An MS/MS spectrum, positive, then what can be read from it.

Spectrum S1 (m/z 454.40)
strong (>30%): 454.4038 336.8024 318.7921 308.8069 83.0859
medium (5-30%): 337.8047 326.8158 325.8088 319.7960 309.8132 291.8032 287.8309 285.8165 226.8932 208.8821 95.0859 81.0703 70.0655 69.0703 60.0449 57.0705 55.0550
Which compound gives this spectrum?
Small ions: 95.0859 C7H11+, 83.0859 C6H11+, 81.0703 C6H9+, 70.0655 C4H8N+, 69.0703 C5H9+, 60.0449 C2H6NO+, 57.0705 C4H9+. RT 604 s.

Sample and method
Source: Euphorbiaceae
Acquired on: Q-Exactive Plus
Preparation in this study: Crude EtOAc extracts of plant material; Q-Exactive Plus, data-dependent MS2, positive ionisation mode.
Setting: New Caledonia
Method: Q-Exactive Plus, ddMS2, positive mode
Extract: ethyl acetate
Material: plant crude extract
Data set: New Caledonian Euphorbiaceae part1
Repository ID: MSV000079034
